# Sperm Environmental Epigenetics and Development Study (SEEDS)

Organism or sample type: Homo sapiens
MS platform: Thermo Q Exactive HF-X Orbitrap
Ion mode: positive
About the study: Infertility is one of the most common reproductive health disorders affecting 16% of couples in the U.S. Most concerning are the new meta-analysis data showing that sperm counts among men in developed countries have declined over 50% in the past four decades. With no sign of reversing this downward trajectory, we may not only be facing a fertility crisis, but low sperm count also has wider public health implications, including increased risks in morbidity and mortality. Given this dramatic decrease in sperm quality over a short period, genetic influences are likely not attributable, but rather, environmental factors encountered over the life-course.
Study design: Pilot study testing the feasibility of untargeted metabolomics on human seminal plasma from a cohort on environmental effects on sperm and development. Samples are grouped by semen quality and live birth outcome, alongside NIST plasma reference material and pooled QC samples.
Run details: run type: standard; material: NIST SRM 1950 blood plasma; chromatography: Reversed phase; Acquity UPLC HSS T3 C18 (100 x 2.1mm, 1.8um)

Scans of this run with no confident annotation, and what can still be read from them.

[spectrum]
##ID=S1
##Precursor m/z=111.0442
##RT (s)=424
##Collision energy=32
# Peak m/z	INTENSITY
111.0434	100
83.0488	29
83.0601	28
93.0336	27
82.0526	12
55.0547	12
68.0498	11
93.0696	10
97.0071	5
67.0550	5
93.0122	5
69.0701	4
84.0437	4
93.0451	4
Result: Composition C6H7O2+; not identified further. The spectrum may be mixed.

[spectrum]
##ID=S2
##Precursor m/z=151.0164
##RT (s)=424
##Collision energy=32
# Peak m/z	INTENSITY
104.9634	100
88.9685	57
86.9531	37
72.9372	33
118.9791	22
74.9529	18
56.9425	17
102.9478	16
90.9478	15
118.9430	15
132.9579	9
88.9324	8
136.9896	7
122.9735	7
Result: Reads as inorganic or metal-containing ion. Estimated probability 0.80. The spectrum may be mixed.

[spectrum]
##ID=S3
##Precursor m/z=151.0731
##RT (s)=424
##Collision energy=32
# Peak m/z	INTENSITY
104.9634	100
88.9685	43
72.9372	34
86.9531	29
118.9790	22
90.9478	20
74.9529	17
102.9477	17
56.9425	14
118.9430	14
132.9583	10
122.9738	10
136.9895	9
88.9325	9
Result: Composition C7H12NaO2+; not identified further. Another ion of the same compound would help confirm this. Much of the strong signal is not assigned to this ion. The spectrum may be mixed.

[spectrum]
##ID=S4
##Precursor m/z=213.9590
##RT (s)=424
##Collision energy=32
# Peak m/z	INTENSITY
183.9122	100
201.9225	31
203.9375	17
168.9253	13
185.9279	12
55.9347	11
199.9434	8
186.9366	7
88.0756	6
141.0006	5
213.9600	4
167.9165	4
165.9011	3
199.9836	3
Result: Reads as inorganic or metal-containing ion. Estimated probability 0.80.

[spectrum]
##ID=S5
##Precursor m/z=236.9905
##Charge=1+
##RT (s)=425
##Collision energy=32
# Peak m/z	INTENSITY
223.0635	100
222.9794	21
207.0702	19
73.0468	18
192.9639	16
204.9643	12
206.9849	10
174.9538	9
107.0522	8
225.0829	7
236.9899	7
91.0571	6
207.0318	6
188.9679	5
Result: Reads as siloxane background ion. Estimated probability 0.95. The spectrum may be mixed.

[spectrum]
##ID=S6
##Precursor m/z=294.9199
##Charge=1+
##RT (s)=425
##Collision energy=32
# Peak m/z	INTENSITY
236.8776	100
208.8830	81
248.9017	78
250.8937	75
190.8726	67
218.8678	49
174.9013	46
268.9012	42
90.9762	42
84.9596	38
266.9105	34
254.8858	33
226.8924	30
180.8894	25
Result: Reads as inorganic or metal-containing ion. Estimated probability 0.80.

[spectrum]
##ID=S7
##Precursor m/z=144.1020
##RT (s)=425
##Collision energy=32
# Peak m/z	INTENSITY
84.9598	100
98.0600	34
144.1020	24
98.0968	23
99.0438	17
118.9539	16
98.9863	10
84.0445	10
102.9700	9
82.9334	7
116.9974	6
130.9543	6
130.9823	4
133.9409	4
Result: Composition C7H14NO2+; not identified further. The spectrum may be mixed.

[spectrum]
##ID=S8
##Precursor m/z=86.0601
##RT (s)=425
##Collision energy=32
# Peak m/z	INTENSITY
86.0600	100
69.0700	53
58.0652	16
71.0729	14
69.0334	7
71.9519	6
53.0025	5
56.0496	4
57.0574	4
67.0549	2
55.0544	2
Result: Likely formula C4H7NO ([M+H]+, ion C4H8NO+). The spectrum may be mixed.

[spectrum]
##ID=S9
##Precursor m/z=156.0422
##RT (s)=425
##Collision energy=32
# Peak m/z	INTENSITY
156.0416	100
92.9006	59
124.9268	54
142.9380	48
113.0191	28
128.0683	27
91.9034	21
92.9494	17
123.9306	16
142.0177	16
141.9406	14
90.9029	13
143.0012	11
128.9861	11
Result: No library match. Formula: undetermined. The spectrum may be mixed.

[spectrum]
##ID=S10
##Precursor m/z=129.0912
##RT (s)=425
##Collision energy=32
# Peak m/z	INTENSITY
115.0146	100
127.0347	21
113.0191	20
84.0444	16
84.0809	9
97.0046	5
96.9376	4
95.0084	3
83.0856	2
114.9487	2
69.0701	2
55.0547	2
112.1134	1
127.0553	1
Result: Best ion formula, uncertain: C7H13O2+. Much of the strong signal is not assigned to this ion. The spectrum may be mixed.

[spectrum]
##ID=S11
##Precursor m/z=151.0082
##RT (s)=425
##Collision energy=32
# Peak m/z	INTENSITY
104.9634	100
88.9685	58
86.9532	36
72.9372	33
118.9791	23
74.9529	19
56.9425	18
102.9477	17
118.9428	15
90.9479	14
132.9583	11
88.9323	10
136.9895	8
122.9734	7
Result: Reads as inorganic or metal-containing ion. Estimated probability 0.80.

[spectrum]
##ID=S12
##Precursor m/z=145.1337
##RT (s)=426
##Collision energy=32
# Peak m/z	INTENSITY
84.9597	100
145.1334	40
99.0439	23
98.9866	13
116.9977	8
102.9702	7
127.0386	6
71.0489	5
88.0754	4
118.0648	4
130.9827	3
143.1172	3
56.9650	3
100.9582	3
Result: Best ion formula, uncertain: C7H17N2O+. Much of the strong signal is not assigned to this ion. The spectrum may be mixed.

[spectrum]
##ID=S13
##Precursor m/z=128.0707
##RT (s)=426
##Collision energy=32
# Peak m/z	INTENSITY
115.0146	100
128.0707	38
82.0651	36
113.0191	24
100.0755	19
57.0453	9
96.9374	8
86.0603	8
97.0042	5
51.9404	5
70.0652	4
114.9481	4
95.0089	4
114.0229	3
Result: Composition C6H10NO2+; not identified further. A better scan would help confirm this. The spectrum may be mixed.

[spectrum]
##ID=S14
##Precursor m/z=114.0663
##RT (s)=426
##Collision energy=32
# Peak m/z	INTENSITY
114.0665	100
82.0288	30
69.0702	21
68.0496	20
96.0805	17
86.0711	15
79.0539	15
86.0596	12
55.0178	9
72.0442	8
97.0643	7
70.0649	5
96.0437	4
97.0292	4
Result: Best ion formula, uncertain: C4H8N3O+. The spectrum may be mixed.

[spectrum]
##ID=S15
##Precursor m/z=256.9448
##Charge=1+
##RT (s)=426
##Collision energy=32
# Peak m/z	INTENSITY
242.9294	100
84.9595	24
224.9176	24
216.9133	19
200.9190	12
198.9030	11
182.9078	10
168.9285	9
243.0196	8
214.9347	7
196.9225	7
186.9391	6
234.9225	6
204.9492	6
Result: Reads as inorganic or metal-containing ion. Estimated probability 0.80.

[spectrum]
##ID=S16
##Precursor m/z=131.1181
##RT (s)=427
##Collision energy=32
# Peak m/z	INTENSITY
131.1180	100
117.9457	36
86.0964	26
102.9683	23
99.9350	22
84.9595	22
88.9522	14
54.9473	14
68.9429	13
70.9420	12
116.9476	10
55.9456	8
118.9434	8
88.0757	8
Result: Reads as inorganic or metal-containing ion. Estimated probability 0.80. The spectrum may be mixed.

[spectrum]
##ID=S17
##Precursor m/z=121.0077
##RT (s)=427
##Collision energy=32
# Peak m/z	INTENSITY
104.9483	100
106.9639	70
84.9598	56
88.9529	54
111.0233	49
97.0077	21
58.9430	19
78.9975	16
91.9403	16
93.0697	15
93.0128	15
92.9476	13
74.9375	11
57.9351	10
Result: Reads as inorganic or metal-containing ion. Estimated probability 0.80. The spectrum may be mixed.

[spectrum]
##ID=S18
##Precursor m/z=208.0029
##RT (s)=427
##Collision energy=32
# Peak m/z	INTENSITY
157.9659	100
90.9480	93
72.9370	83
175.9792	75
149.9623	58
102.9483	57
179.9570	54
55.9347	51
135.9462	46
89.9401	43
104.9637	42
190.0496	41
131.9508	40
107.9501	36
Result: Reads as inorganic or metal-containing ion. Estimated probability 0.80. The spectrum may be mixed.

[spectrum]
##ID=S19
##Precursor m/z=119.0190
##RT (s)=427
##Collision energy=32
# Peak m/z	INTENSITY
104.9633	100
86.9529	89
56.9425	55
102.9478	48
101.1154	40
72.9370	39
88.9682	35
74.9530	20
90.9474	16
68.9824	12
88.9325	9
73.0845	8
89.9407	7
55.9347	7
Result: Reads as inorganic or metal-containing ion. Estimated probability 0.80. The spectrum may be mixed.

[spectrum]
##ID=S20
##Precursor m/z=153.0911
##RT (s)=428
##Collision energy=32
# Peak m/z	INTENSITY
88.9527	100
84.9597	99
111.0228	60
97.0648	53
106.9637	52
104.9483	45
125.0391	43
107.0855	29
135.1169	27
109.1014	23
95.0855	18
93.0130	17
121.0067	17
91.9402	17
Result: Best ion formula, uncertain: C9H13O2+. Much of the strong signal is not assigned to this ion. The spectrum may be mixed.

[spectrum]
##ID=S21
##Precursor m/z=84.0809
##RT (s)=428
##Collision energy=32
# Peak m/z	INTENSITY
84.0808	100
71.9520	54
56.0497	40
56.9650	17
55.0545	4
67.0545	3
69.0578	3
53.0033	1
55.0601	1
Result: Composition C5H10N+; not identified further. The spectrum may be mixed.

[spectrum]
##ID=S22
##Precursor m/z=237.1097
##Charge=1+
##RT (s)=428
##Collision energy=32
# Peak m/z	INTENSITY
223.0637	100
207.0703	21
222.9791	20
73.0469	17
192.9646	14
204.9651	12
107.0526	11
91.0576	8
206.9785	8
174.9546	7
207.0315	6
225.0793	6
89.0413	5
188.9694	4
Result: Reads as siloxane background ion. Estimated probability 0.95. The spectrum may be mixed.

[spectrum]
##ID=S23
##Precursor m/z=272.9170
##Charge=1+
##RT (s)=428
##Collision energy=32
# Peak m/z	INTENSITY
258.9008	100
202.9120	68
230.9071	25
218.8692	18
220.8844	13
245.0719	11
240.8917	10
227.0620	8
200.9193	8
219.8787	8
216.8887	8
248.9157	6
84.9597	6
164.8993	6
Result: Reads as inorganic or metal-containing ion. Estimated probability 0.80.

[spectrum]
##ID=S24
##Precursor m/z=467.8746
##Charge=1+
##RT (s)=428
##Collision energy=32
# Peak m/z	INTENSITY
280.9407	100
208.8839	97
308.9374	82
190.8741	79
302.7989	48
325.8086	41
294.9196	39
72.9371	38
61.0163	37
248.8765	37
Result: Reads as inorganic or metal-containing ion. Estimated probability 0.80.

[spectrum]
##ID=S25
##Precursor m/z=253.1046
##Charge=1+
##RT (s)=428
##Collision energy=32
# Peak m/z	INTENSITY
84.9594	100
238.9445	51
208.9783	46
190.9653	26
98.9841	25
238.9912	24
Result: Reads as inorganic or metal-containing ion. Estimated probability 0.80.

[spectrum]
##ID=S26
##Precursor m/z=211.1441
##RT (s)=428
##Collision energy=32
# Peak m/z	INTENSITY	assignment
211.1441	100	C11H19N2O2+ precursor
70.0653	23	C4H8N+
183.1498	13	C10H19N2O+ loss of CO
123.0427	8
196.9205	7
84.9598	6
138.1283	6	C9H16N+ loss of C2H3NO2
151.0737	5
155.1554	5	C9H19N2+ loss of C2O2
132.9791	5
86.0964	4	C5H12N+
178.9855	4
134.9957	4
179.0669	3
Result: Tentatively Cyclo(proline-leucine), CC(C)CC1NC(=O)C2CCCN2C1=O or a related isomer (C11H18N2O2, [M+H]+). Likely class: Carboxylic acids and derivatives. Estimated probability 0.56. The spectrum may be mixed.
Structure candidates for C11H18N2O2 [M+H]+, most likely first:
  Cyclo(proline-leucine), CC(C)CC1NC(=O)C2CCCN2C1=O 0.56
  none of these 0.44

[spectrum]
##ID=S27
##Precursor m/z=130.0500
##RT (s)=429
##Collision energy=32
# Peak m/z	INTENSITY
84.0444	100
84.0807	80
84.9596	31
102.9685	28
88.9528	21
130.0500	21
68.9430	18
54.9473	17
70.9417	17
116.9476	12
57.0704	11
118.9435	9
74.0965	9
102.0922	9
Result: Tentatively glutamic acid, NC(CCC(=O)O)C(=O)O (C5H9NO4, [M+H-H2O]+). The spectrum may be mixed.

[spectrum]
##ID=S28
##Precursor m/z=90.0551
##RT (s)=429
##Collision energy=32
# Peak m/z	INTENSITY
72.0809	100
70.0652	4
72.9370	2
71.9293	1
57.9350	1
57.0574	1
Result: Composition C3H8NO2+; not identified further. Much of the strong signal is not assigned to this ion. The spectrum may be mixed.

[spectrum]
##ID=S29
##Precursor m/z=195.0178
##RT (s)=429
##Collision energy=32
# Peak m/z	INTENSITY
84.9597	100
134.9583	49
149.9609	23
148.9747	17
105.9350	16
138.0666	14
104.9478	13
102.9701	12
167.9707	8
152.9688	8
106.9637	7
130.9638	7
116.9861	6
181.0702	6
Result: Reads as inorganic or metal-containing ion. Estimated probability 0.80. The spectrum may be mixed.
